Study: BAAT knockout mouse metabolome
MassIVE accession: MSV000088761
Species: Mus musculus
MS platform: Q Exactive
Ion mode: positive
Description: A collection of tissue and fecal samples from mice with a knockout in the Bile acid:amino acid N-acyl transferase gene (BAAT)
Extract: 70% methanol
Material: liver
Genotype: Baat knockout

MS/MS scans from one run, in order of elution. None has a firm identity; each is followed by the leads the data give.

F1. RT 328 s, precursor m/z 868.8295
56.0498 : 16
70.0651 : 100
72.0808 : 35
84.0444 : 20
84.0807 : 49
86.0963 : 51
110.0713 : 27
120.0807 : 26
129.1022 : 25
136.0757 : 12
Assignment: Fragments with one fitting formula: 136.0757 C8H10NO+, 110.0713 C5H8N3+, 86.0963 C5H12N+, 84.0807 C5H10N+, 84.0444 C4H6NO+, 72.0808 C4H10N+, 70.0651 C4H8N+, 56.0498 C3H6N+. No formula scored well. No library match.

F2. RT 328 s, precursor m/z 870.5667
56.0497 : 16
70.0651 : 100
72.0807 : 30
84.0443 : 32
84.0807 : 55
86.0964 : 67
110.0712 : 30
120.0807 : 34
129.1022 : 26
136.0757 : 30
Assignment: Fragments with one fitting formula: 136.0757 C8H10NO+, 110.0712 C5H8N3+, 86.0964 C5H12N+, 84.0807 C5H10N+, 84.0443 C4H6NO+, 72.0807 C4H10N+, 70.0651 C4H8N+, 56.0497 C3H6N+. No formula scored well. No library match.

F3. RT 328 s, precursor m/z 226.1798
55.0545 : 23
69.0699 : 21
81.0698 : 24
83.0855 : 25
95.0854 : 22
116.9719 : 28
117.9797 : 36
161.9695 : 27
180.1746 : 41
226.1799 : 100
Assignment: Ion formula probably C13H24NO2+.
Annotated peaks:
226.1799 = C13H24NO2+ (precursor)
180.1746 = C12H22N+ loss of CH2O2
95.0854 = C7H11+ loss of C6H13NO2
83.0855 = C6H11+ loss of C7H13NO2
81.0698 = C6H9+ loss of C7H15NO2
69.0699 = C5H9+ loss of C8H15NO2
55.0545 = C4H7+ loss of C9H17NO2
Chance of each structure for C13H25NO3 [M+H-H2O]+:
13-amino-13-oxotridecanoic acid, NC(=O)CCCCCCCCCCCC(=O)O (in silico), p=0.11
other, p=0.89

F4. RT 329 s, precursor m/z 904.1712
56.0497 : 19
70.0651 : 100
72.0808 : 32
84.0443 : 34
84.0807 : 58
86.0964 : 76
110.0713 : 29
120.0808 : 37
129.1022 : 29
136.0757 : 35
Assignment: Fragments with one fitting formula: 136.0757 C8H10NO+, 110.0713 C5H8N3+, 86.0964 C5H12N+, 84.0807 C5H10N+, 84.0443 C4H6NO+, 72.0808 C4H10N+, 70.0651 C4H8N+, 56.0497 C3H6N+. No formula scored well. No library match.

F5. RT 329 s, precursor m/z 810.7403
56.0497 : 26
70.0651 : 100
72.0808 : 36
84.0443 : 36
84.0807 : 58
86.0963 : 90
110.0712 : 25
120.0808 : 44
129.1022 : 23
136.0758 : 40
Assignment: Fragments with one fitting formula: 136.0758 C8H10NO+, 110.0712 C5H8N3+, 86.0963 C5H12N+, 84.0807 C5H10N+, 84.0443 C4H6NO+, 72.0808 C4H10N+, 70.0651 C4H8N+, 56.0497 C3H6N+. No formula scored well. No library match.

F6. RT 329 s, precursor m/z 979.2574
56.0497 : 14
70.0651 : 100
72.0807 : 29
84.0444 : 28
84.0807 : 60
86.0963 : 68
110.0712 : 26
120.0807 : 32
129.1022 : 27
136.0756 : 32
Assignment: Fragments with one fitting formula: 136.0756 C8H10NO+, 110.0712 C5H8N3+, 86.0963 C5H12N+, 84.0807 C5H10N+, 84.0444 C4H6NO+, 72.0807 C4H10N+, 70.0651 C4H8N+, 56.0497 C3H6N+. No formula scored well. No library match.

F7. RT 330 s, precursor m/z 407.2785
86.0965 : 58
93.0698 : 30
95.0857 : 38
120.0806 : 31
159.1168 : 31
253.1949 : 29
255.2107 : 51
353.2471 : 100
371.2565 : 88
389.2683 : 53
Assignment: Precursor loses H2O to 389.2683, 2 H2O to 371.2565, 3 H2O to 353.2471. Fragments with one fitting formula: 159.1168 C12H15+, 95.0857 C7H11+, 93.0698 C7H9+, 86.0965 C5H12N+. No formula scored well. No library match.

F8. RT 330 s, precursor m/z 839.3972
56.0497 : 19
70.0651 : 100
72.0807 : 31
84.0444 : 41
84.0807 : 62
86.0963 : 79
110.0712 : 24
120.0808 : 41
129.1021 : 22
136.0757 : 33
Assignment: Fragments with one fitting formula: 136.0757 C8H10NO+, 110.0712 C5H8N3+, 86.0963 C5H12N+, 84.0807 C5H10N+, 84.0444 C4H6NO+, 72.0807 C4H10N+, 70.0651 C4H8N+, 56.0497 C3H6N+. No formula scored well. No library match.

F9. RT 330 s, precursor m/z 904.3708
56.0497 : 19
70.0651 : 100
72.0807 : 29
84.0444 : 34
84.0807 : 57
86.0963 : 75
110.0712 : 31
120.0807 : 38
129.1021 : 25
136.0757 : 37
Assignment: Fragments with one fitting formula: 136.0757 C8H10NO+, 110.0712 C5H8N3+, 86.0963 C5H12N+, 84.0807 C5H10N+, 84.0444 C4H6NO+, 72.0807 C4H10N+, 70.0651 C4H8N+, 56.0497 C3H6N+. No formula scored well. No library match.

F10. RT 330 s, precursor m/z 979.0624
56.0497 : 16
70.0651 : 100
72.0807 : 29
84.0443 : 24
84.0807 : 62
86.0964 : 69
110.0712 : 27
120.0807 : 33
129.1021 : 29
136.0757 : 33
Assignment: Fragments with one fitting formula: 136.0757 C8H10NO+, 110.0712 C5H8N3+, 86.0964 C5H12N+, 84.0807 C5H10N+, 84.0443 C4H6NO+, 72.0807 C4H10N+, 70.0651 C4H8N+, 56.0497 C3H6N+. No formula scored well. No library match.

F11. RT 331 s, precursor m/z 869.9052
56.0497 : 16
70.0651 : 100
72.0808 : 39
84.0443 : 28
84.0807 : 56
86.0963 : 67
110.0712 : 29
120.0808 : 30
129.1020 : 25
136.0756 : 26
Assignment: Fragments with one fitting formula: 136.0756 C8H10NO+, 110.0712 C5H8N3+, 86.0963 C5H12N+, 84.0807 C5H10N+, 84.0443 C4H6NO+, 72.0808 C4H10N+, 70.0651 C4H8N+, 56.0497 C3H6N+. No formula scored well. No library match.

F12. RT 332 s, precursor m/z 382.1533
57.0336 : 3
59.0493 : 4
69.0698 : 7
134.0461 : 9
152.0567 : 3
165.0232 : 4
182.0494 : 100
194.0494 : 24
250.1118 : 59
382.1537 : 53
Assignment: [M+H]+ of C16H23N5O4S, probably CSc1nc(NCC=C(C)C)c2ncn(C3OC(CO)C(O)C3O)c2n1. Class: Purine nucleosides.
Annotated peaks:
382.1537 = C16H24N5O4S+ (precursor)
250.1118 = C11H16N5S+ (*n1cnc2c(NCC=C(C)C)nc(SC)nc21)
194.0494 = C7H8N5S+ loss of C9H16O4
182.0494 = C6H8N5S+
165.0232 = C6H5N4S+
134.0461 = C5H4N5+
69.0698 = C5H9+ (*CC=C(C)C)
Chance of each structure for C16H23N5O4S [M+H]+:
CSc1nc(NCC=C(C)C)c2ncn(C3OC(CO)C(O)C3O)c2n1, p=0.78
other, p=0.22

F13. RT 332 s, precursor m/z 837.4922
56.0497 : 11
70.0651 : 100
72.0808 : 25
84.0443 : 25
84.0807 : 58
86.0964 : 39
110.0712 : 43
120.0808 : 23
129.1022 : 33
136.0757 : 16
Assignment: Fragments with one fitting formula: 136.0757 C8H10NO+, 110.0712 C5H8N3+, 86.0964 C5H12N+, 84.0807 C5H10N+, 84.0443 C4H6NO+, 72.0808 C4H10N+, 70.0651 C4H8N+, 56.0497 C3H6N+. No formula scored well. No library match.

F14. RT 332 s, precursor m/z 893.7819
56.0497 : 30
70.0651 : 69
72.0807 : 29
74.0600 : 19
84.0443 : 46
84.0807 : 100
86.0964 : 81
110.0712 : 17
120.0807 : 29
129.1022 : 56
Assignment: Fragments with one fitting formula: 110.0712 C5H8N3+, 86.0964 C5H12N+, 84.0807 C5H10N+, 84.0443 C4H6NO+, 74.0600 C3H8NO+, 72.0807 C4H10N+, 70.0651 C4H8N+, 56.0497 C3H6N+. No formula scored well. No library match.

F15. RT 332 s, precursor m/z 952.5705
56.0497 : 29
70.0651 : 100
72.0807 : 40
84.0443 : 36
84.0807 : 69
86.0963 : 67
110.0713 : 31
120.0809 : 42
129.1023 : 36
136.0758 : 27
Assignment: Fragments with one fitting formula: 136.0758 C8H10NO+, 110.0713 C5H8N3+, 86.0963 C5H12N+, 84.0807 C5H10N+, 84.0443 C4H6NO+, 72.0807 C4H10N+, 70.0651 C4H8N+, 56.0497 C3H6N+. No formula scored well. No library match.

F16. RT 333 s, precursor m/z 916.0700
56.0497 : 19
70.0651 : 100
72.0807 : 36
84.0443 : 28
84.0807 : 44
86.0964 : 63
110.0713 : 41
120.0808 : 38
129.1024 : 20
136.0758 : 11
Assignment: Fragments with one fitting formula: 136.0758 C8H10NO+, 110.0713 C5H8N3+, 86.0964 C5H12N+, 84.0807 C5H10N+, 84.0443 C4H6NO+, 72.0807 C4H10N+, 70.0651 C4H8N+, 56.0497 C3H6N+. No formula scored well. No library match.

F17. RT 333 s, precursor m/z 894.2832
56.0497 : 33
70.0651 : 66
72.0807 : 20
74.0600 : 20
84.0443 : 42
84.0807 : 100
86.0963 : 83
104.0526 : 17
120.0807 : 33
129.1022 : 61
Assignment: Fragments with one fitting formula: 86.0963 C5H12N+, 84.0807 C5H10N+, 84.0443 C4H6NO+, 74.0600 C3H8NO+, 72.0807 C4H10N+, 70.0651 C4H8N+, 56.0497 C3H6N+. No formula scored well. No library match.

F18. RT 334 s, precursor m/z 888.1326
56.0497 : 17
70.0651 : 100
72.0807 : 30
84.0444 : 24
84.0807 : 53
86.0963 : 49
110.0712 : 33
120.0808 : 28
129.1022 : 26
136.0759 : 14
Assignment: Fragments with one fitting formula: 136.0759 C8H10NO+, 110.0712 C5H8N3+, 86.0963 C5H12N+, 84.0807 C5H10N+, 84.0444 C4H6NO+, 72.0807 C4H10N+, 70.0651 C4H8N+, 56.0497 C3H6N+. No formula scored well. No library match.

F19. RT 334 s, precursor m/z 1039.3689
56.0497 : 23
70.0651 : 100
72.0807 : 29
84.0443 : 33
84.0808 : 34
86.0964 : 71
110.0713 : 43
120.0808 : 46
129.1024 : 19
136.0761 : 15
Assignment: Fragments with one fitting formula: 136.0761 C8H10NO+, 110.0713 C5H8N3+, 86.0964 C5H12N+, 84.0808 C5H10N+, 84.0443 C4H6NO+, 72.0807 C4H10N+, 70.0651 C4H8N+, 56.0497 C3H6N+. No formula scored well. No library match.

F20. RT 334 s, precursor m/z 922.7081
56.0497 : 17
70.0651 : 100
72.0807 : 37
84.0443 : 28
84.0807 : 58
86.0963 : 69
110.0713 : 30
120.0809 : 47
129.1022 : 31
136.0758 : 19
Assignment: Ion formula probably C48H92N9O8+. This ion alone may not settle the call.
Annotated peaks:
136.0758 = C8H10NO+
110.0713 = C5H8N3+
86.0963 = C5H12N+
84.0807 = C5H10N+
84.0443 = C4H6NO+
72.0807 = C4H10N+
70.0651 = C4H8N+
56.0497 = C3H6N+

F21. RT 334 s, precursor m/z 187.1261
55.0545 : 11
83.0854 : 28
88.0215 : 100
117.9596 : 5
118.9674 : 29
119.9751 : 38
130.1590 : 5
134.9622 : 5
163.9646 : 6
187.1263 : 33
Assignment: [M+H]+ of C9H18N2S, probably 3-cyclohexyl-1,1-dimethylthiourea, CN(C)C(=S)NC1CCCCC1. Class: Thioureas.
Annotated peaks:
187.1263 = C9H19N2S+ (precursor)
88.0215 = C3H6NS+ loss of C6H13N
83.0854 = C6H11+ (*C1CCCCC1)
55.0545 = C4H7+ loss of C5H12N2S
Chance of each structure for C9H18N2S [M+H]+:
3-cyclohexyl-1,1-dimethylthiourea, CN(C)C(=S)NC1CCCCC1, p=0.73
other, p=0.27

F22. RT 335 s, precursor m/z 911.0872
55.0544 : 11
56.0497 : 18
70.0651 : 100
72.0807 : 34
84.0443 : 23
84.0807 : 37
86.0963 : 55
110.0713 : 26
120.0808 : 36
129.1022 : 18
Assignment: Fragments with one fitting formula: 110.0713 C5H8N3+, 86.0963 C5H12N+, 84.0807 C5H10N+, 84.0443 C4H6NO+, 72.0807 C4H10N+, 70.0651 C4H8N+, 56.0497 C3H6N+, 55.0544 C4H7+. No formula scored well. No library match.

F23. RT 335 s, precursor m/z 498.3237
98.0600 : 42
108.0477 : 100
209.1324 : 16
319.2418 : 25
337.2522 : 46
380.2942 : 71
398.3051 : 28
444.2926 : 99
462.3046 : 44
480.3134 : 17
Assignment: Tentatively CC(CCC(=O)NCCS(C)=O)C1CCC2C3C(O)CC4CC(O)CCC4(C)C3CC(O)C12C (C27H47NO5S, [M+H]+). Class: Steroids and steroid derivatives.
Annotated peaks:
480.3134 = C27H46NO4S+ loss of H2O
462.3046 = C27H44NO3S+ loss of 2 H2O
444.2926 = C27H42NO2S+ loss of 3 H2O
398.3051 = C26H40NO2+ loss of CH8O3S
380.2942 = C26H38NO+ loss of CH10O4S
337.2522 = C24H33O+ loss of C3H15NO4S
319.2418 = C24H31+ loss of C3H17NO5S
209.1324 = C16H17+
108.0477 = C3H10NOS+
98.0600 = C5H8NO+
Chance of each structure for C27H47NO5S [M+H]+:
CC(CCC(=O)NCCS(C)=O)C1CCC2C3C(O)CC4CC(O)CCC4(C)C3CC(O)C12C, p=0.59
other, p=0.41

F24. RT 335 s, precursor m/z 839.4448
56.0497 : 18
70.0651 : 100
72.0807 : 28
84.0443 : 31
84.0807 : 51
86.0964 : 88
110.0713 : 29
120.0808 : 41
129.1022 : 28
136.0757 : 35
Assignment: Fragments with one fitting formula: 136.0757 C8H10NO+, 110.0713 C5H8N3+, 86.0964 C5H12N+, 84.0807 C5H10N+, 84.0443 C4H6NO+, 72.0807 C4H10N+, 70.0651 C4H8N+, 56.0497 C3H6N+. No formula scored well. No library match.

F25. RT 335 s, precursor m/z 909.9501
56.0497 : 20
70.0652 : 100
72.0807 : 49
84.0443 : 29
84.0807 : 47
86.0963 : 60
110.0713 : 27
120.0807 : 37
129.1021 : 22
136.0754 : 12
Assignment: Fragments with one fitting formula: 136.0754 C8H10NO+, 110.0713 C5H8N3+, 86.0963 C5H12N+, 84.0807 C5H10N+, 84.0443 C4H6NO+, 72.0807 C4H10N+, 70.0652 C4H8N+, 56.0497 C3H6N+. No formula scored well. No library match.

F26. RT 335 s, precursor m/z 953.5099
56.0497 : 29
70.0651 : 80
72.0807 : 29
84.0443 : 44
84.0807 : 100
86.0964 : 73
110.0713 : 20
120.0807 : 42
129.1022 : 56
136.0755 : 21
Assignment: Fragments with one fitting formula: 136.0755 C8H10NO+, 110.0713 C5H8N3+, 86.0964 C5H12N+, 84.0807 C5H10N+, 84.0443 C4H6NO+, 72.0807 C4H10N+, 70.0651 C4H8N+, 56.0497 C3H6N+. No formula scored well. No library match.

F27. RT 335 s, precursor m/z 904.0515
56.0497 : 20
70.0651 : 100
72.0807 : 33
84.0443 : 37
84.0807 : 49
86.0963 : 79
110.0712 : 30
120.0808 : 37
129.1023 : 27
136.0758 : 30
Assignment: Fragments with one fitting formula: 136.0758 C8H10NO+, 110.0712 C5H8N3+, 86.0963 C5H12N+, 84.0807 C5H10N+, 84.0443 C4H6NO+, 72.0807 C4H10N+, 70.0651 C4H8N+, 56.0497 C3H6N+. No formula scored well. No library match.

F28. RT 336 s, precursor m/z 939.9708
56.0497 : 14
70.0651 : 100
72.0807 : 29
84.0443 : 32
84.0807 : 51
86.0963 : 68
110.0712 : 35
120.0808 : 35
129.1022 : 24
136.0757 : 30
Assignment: Fragments with one fitting formula: 136.0757 C8H10NO+, 110.0712 C5H8N3+, 86.0963 C5H12N+, 84.0807 C5H10N+, 84.0443 C4H6NO+, 72.0807 C4H10N+, 70.0651 C4H8N+, 56.0497 C3H6N+. No formula scored well. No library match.

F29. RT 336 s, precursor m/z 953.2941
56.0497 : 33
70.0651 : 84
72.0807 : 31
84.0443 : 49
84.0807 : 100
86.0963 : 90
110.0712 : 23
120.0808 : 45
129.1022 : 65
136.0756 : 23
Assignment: Fragments with one fitting formula: 136.0756 C8H10NO+, 110.0712 C5H8N3+, 86.0963 C5H12N+, 84.0807 C5H10N+, 84.0443 C4H6NO+, 72.0807 C4H10N+, 70.0651 C4H8N+, 56.0497 C3H6N+. No formula scored well. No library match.

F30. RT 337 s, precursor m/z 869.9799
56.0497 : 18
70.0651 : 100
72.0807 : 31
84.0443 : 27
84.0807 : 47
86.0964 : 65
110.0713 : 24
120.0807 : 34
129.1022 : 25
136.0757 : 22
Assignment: Fragments with one fitting formula: 136.0757 C8H10NO+, 110.0713 C5H8N3+, 86.0964 C5H12N+, 84.0807 C5H10N+, 84.0443 C4H6NO+, 72.0807 C4H10N+, 70.0651 C4H8N+, 56.0497 C3H6N+. No formula scored well. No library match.

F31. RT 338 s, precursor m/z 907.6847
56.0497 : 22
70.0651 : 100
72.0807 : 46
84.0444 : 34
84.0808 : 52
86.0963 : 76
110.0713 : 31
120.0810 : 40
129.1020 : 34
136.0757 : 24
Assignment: Fragments with one fitting formula: 136.0757 C8H10NO+, 110.0713 C5H8N3+, 86.0963 C5H12N+, 84.0808 C5H10N+, 84.0444 C4H6NO+, 72.0807 C4H10N+, 70.0651 C4H8N+, 56.0497 C3H6N+. No formula scored well. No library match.

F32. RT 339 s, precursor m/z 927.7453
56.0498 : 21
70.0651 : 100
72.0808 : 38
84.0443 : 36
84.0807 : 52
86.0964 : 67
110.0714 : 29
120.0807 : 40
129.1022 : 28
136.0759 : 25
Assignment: Fragments with one fitting formula: 136.0759 C8H10NO+, 110.0714 C5H8N3+, 86.0964 C5H12N+, 84.0807 C5H10N+, 84.0443 C4H6NO+, 72.0808 C4H10N+, 70.0651 C4H8N+, 56.0498 C3H6N+. No formula scored well. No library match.

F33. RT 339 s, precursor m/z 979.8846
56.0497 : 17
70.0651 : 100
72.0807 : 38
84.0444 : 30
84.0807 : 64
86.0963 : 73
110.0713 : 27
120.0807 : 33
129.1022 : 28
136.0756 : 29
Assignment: Fragments with one fitting formula: 136.0756 C8H10NO+, 110.0713 C5H8N3+, 86.0963 C5H12N+, 84.0807 C5H10N+, 84.0444 C4H6NO+, 72.0807 C4H10N+, 70.0651 C4H8N+, 56.0497 C3H6N+. No formula scored well. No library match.

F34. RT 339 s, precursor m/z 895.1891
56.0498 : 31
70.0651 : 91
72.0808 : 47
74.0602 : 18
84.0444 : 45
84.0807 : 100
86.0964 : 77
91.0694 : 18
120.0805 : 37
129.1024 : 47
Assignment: Fragments with one fitting formula: 86.0964 C5H12N+, 84.0807 C5H10N+, 84.0444 C4H6NO+, 74.0602 C3H8NO+, 72.0808 C4H10N+, 70.0651 C4H8N+, 56.0498 C3H6N+. No formula scored well. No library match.
